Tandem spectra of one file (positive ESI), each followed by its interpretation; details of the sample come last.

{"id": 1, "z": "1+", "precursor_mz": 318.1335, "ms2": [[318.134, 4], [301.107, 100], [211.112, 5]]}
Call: Precursor loses NH3 to 301.107. Ion formula probably C17H20NO5+. Confidence 0.69. Elutes at 56.0 min.

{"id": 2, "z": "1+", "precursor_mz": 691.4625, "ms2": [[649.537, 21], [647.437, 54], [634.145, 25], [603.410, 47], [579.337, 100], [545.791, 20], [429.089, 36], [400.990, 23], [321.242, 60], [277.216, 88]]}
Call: Ion formula probably C36H67O12+. Confidence 0.58. Elutes at 55.5 min.
Possible structures for C36H66O12 [M+H]+ (probability): CCCCCCCCc1ccc(OCCOCCOCCOCCOCCOCCOCCOCCOCCOCCOCCO)cc1 (0.10) | Octoxynol-11, CC(C)(C)CC(C)(C)c1ccc(OCCOCCOCCOCCOCCOCCOCCOCCOCCOCCOCCO)cc1 (0.08) | none of these (0.82)

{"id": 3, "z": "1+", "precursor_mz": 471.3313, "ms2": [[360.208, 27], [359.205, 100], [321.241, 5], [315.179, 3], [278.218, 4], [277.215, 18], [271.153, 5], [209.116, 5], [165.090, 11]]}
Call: Tentatively CC(C)(C)CC(C)(C)c1ccc(OCCOCCOCCOCCOCCOCCO)cc1 or a related isomer (C26H46O7, [M+H]+). Confidence 0.52. Elutes at 57.7 min.
Possible structures for C26H46O7 [M+H]+ (probability): CC(C)(C)CC(C)(C)c1ccc(OCCOCCOCCOCCOCCOCCO)cc1 (0.35) | none of these (0.65)

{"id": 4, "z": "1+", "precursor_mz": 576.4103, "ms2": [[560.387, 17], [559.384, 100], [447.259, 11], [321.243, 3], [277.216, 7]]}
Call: Precursor loses NH3 to 559.384. [M+NH4]+ of C30H54O9; best candidate, uncertain: Anapoe-X-114, CC(C)(C)CC(C)(C)c1ccc(OCCOCCOCCOCCOCCOCCOCCOCCO)cc1. Confidence 0.62. Elutes at 55.7 min.
Possible structures for C30H54O9 [M+NH4]+ (probability): Anapoe-X-114, CC(C)(C)CC(C)(C)c1ccc(OCCOCCOCCOCCOCCOCCOCCOCCO)cc1 (0.62) | none of these (0.38)

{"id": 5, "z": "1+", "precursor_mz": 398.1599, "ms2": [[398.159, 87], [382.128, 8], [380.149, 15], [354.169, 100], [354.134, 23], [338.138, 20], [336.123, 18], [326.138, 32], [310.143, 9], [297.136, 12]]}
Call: Precursor loses H2O to 380.149, CO2 to 354.169, C2H4O2 to 338.138. Ion formula probably C22H24NO6+. Confidence 0.59. Elutes at 53.0 min.

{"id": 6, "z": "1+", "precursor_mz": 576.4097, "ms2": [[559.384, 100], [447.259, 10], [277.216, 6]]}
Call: Precursor loses NH3 to 559.384. [M+NH4]+ of C30H54O9; best candidate, uncertain: Anapoe-X-114, CC(C)(C)CC(C)(C)c1ccc(OCCOCCOCCOCCOCCOCCOCCOCCO)cc1. Confidence 0.66. Elutes at 53.7 min.
Possible structures for C30H54O9 [M+NH4]+ (probability): Anapoe-X-114, CC(C)(C)CC(C)(C)c1ccc(OCCOCCOCCOCCOCCOCCOCCOCCO)cc1 (0.66) | none of these (0.34)

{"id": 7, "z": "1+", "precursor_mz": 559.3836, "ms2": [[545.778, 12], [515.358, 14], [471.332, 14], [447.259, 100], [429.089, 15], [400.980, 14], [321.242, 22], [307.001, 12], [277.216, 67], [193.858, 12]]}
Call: Ion C30H55O9+, likely [M+H]+ of C30H54O9; structure open. A better scan would help confirm this. Confidence 0.90. Elutes at 59.2 min.
Possible structures for C30H54O9 [M+H]+ (probability): Anapoe-X-114, CC(C)(C)CC(C)(C)c1ccc(OCCOCCOCCOCCOCCOCCOCCOCCO)cc1 (0.41) | none of these (0.59)

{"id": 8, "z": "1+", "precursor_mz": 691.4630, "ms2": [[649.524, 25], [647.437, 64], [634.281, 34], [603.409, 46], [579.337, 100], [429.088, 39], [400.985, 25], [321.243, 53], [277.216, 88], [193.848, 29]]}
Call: Ion formula probably C36H67O12+. Confidence 0.57. Elutes at 53.4 min.

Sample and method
Organism: Streptomyces sp. MBT76
MS platform: LTQ Orbitrap
Method: LTQ Orbitrap, DDA
Title: Qinichelins, novel catecholate-hydroxamate siderophores
MassIVE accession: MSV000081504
